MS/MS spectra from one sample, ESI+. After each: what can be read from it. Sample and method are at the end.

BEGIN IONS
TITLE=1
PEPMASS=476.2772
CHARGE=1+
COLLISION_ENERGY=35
335.2690 100 C18H40O3P+
336.2066 8
458.1195 4
END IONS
Best ion formula, uncertain: C23H43NO7P+. A better scan would help confirm this. Retention time: 38.0 min.

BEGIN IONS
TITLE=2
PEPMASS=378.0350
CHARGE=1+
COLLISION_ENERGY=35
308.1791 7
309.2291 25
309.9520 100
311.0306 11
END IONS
Reads as inorganic or metal-containing ion. A better scan would help confirm this. Retention time: 38.3 min.

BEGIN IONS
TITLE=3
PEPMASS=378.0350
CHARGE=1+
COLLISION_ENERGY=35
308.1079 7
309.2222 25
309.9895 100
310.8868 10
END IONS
Reads as inorganic or metal-containing ion. A better scan would help confirm this. Retention time: 38.2 min.

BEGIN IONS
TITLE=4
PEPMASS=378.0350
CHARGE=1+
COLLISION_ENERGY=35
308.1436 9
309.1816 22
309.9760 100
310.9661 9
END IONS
Reads as inorganic or metal-containing ion. A better scan would help confirm this. Retention time: 38.0 min.

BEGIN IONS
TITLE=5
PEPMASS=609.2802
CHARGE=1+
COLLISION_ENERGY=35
195.0826 19
236.1755 9
365.3015 7
366.2419 14 C24H32NO2+
368.2180 6
369.3101 12
397.2145 59
398.2449 100
436.1476 9
437.2103 15
448.3827 68
449.2825 98 C28H37N2O3+
578.1616 39
592.3011 5
END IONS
[M+H]+ of C33H40N2O9; best candidate, uncertain: Reserpine, COC(=O)C1C2CC3c4[nH]c5cc(OC)ccc5c4CCN3CC2CC(OC(=O)c2cc(OC)c(OC)c(OC)c2)C1OC. A better scan would help confirm this. Retention time: 38.6 min.
Candidates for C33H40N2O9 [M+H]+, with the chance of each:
- Reserpine, COC(=O)C1C2CC3c4[nH]c5cc(OC)ccc5c4CCN3CC2CC(OC(=O)c2cc(OC)c(OC)c(OC)c2)C1OC: 0.58
- Methoserpidine, COC(=O)C1C2CC3c4[nH]c5ccc(OC)cc5c4CCN3CC2CC(OC(=O)c2cc(OC)c(OC)c(OC)c2)C1OC: 0.03
- none of these: 0.39

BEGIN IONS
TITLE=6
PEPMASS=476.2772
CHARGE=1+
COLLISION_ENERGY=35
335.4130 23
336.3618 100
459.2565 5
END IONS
Best ion formula, uncertain: C23H43NO7P+. A better scan would help confirm this. Some main peaks are unassigned, so the spectrum may be mixed. Retention time: 38.0 min.

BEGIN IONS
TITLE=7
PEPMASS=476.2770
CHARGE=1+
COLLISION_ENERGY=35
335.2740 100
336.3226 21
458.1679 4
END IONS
Tentatively the lipid LPE 18:3 (C23H42NO7P, [M+H]+). A better scan would help confirm this. Retention time: 38.0 min.

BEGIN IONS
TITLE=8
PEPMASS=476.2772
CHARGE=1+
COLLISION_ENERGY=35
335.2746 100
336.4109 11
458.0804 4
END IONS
Tentatively the lipid LPE 18:3 (C23H42NO7P, [M+H]+). A better scan would help confirm this. Retention time: 38.0 min.

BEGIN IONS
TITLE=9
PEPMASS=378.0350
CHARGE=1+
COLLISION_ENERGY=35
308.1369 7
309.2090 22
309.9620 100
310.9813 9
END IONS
Reads as inorganic or metal-containing ion. A better scan would help confirm this. Retention time: 38.0 min.

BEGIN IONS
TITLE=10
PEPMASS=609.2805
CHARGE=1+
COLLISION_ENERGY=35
195.0515 17 C6H11O7+
196.0621 7 C9H10NO4+
236.1776 7
365.2298 10
366.2312 15
368.2536 8
369.2891 11
397.2078 61
398.2297 98
436.2346 10 C23H34NO7+
437.2201 15
448.2300 71
449.2739 100
578.3434 38
END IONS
[M+H]+ of C33H40N2O9; best candidate, uncertain: Reserpine, COC(=O)C1C2CC3c4[nH]c5cc(OC)ccc5c4CCN3CC2CC(OC(=O)c2cc(OC)c(OC)c(OC)c2)C1OC. Retention time: 38.2 min.

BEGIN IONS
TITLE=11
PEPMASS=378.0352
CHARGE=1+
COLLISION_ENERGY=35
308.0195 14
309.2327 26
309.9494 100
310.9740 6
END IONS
Reads as inorganic or metal-containing ion. Retention time: 38.1 min.

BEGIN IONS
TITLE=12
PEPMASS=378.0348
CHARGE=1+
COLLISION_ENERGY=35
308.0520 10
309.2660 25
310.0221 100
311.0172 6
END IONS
Reads as inorganic or metal-containing ion. A better scan would help confirm this. Retention time: 38.5 min.

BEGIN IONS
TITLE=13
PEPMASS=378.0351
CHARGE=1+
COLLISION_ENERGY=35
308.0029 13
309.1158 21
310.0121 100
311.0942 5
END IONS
Reads as inorganic or metal-containing ion. A better scan would help confirm this. Retention time: 38.0 min.

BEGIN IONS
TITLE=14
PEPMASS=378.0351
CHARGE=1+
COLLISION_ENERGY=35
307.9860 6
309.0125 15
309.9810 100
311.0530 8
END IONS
Reads as inorganic or metal-containing ion. Retention time: 38.2 min.

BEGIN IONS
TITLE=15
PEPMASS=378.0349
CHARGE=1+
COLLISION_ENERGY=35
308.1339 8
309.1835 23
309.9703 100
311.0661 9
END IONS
Reads as inorganic or metal-containing ion. A better scan would help confirm this. Retention time: 38.6 min.

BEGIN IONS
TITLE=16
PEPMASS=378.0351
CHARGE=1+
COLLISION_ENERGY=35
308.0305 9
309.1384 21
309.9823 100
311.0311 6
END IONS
Reads as inorganic or metal-containing ion. A better scan would help confirm this. Retention time: 38.4 min.

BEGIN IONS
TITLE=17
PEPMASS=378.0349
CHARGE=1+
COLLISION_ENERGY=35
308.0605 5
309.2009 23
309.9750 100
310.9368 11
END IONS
Reads as inorganic or metal-containing ion. Retention time: 38.4 min.

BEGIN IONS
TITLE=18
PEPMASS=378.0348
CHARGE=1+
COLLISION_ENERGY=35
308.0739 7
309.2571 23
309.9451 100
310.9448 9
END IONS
Reads as inorganic or metal-containing ion. Retention time: 38.3 min.

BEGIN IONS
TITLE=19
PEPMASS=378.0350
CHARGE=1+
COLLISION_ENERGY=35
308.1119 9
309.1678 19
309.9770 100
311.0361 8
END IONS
Reads as inorganic or metal-containing ion. A better scan would help confirm this. Retention time: 38.1 min.

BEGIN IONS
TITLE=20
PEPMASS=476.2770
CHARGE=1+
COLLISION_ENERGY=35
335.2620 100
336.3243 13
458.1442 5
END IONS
Best ion formula, uncertain: C23H43NO7P+. A better scan would help confirm this. Some main peaks are unassigned, so the spectrum may be mixed. Retention time: 37.9 min.

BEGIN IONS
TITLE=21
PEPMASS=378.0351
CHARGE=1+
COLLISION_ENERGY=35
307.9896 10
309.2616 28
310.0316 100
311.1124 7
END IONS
Reads as inorganic or metal-containing ion. A better scan would help confirm this. Retention time: 38.0 min.

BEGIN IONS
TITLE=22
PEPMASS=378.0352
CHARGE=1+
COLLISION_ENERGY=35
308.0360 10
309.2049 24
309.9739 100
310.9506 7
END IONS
Reads as inorganic or metal-containing ion. Retention time: 37.9 min.

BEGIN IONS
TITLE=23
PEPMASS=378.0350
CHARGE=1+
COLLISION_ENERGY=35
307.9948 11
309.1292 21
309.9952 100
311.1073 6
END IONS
Reads as inorganic or metal-containing ion. A better scan would help confirm this. Retention time: 38.4 min.

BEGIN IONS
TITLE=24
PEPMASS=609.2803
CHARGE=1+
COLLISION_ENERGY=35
195.0728 15
236.1174 8
365.3745 9
366.2679 13
368.2231 9 C23H30NO3+
369.3054 8
397.2259 58
398.2493 91 C28H32NO+
436.2908 9
437.1887 10 C21H29N2O8+
448.1924 65
449.2205 100
577.2632 9
578.2663 35
END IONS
[M+H]+ of C33H40N2O9; best candidate, uncertain: Reserpine, COC(=O)C1C2CC3c4[nH]c5cc(OC)ccc5c4CCN3CC2CC(OC(=O)c2cc(OC)c(OC)c(OC)c2)C1OC. A better scan would help confirm this. Retention time: 38.3 min.
Candidates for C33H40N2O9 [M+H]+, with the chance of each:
- Reserpine, COC(=O)C1C2CC3c4[nH]c5cc(OC)ccc5c4CCN3CC2CC(OC(=O)c2cc(OC)c(OC)c(OC)c2)C1OC: 0.52
- Methoserpidine, COC(=O)C1C2CC3c4[nH]c5ccc(OC)cc5c4CCN3CC2CC(OC(=O)c2cc(OC)c(OC)c(OC)c2)C1OC: 0.18
- none of these: 0.30

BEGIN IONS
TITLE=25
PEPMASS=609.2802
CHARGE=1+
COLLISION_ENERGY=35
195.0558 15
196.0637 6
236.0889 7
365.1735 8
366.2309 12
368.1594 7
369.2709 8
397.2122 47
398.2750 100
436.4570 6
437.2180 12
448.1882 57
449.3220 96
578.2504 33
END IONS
Best ion formula, uncertain: C33H41N2O9+. A better scan would help confirm this. Retention time: 38.6 min.

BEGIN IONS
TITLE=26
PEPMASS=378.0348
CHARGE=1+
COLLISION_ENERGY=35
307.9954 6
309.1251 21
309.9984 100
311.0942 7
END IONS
Reads as inorganic or metal-containing ion. A better scan would help confirm this. Retention time: 38.5 min.

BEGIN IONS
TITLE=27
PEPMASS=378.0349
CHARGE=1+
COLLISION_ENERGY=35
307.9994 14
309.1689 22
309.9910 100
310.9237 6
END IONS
Reads as inorganic or metal-containing ion. A better scan would help confirm this. Retention time: 38.2 min.

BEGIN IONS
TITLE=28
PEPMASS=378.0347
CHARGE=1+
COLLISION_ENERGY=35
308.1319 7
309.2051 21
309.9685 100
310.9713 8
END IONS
Reads as inorganic or metal-containing ion. Retention time: 38.5 min.

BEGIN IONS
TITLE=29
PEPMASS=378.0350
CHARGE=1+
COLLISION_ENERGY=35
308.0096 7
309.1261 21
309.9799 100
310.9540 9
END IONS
Reads as inorganic or metal-containing ion. A better scan would help confirm this. Retention time: 38.4 min.

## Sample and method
Listed for the study as a whole: Jatropha curcas, blank sample
Acquired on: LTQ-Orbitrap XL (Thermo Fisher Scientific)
Sample: tissue: fruit; dev stage: stage 3; isolate: KDRI2022_SE15_JC0003
Project: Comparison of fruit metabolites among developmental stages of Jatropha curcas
